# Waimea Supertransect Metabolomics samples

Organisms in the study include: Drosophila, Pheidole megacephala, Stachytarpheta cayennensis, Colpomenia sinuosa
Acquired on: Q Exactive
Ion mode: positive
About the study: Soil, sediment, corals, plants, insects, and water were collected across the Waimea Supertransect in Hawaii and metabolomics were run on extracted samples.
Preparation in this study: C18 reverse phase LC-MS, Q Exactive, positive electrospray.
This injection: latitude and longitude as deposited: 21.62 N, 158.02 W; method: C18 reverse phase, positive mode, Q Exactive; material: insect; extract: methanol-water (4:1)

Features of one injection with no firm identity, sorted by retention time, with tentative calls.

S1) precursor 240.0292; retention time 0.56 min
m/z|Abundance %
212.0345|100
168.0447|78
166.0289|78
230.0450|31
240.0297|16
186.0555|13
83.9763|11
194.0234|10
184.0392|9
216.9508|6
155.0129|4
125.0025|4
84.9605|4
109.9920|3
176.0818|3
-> Neutral losses: CO to 212.0345, CH2O2 to 194.0234, C2H2O3 to 166.0289.

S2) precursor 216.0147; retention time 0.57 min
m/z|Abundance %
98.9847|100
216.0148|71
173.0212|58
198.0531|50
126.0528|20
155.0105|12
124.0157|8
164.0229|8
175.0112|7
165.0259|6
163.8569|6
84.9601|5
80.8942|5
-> Tentative composition C6H8KN3NaO2+. This ion alone may not settle the call.

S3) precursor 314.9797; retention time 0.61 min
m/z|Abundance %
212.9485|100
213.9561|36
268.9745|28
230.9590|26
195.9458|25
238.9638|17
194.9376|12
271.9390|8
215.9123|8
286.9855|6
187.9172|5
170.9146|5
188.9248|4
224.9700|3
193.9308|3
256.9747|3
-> Likely inorganic or metal-containing ion. Confidence 0.65.

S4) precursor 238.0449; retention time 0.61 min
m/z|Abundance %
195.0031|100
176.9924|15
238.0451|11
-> [M+Na]+ of C5H14NO6P; best candidate, uncertain: glycerol-3-phosphoethanolamine, NCCOP(=O)(O)OCC(O)CO. Likely class: Glycerophospholipids. Confidence 0.61.
Annotated peaks: m/z 176.9924 C3H7NaO5P+; m/z 195.0031 C3H9NaO6P+; m/z 238.0451 C5H14NNaO6P+ precursor
Candidates for C5H14NO6P [M+Na]+, with the chance of each: glycerol-3-phosphoethanolamine, NCCOP(=O)(O)OCC(O)CO (0.61); something else (0.39)

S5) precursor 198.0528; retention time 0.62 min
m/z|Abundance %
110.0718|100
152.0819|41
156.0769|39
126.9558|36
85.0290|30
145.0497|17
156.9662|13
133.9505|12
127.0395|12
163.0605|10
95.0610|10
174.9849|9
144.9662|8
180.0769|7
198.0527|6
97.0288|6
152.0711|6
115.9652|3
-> Tentative composition C5H13NO5P+. This ion alone may not settle the call.

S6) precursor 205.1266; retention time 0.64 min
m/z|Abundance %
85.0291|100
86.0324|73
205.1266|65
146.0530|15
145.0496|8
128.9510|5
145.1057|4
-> Composition C9H18NO4+; not identified further. Likely class: Carboxylic acids and derivatives. The selected precursor is its M+1 isotope peak. Confidence 0.98.

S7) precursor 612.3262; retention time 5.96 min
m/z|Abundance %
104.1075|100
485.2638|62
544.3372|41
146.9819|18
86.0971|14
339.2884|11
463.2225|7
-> Candidate ion formulas, none certain: C31H47N3NaO8+ (72% of fragment height). Small ions: 104.1075 C5H14NO+, 86.0971 C5H12N+. Often a marker: 104.1075 (choline); isomers are possible.

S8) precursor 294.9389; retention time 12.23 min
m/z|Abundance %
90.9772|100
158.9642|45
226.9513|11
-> Likely inorganic or metal-containing ion. Confidence 0.80.
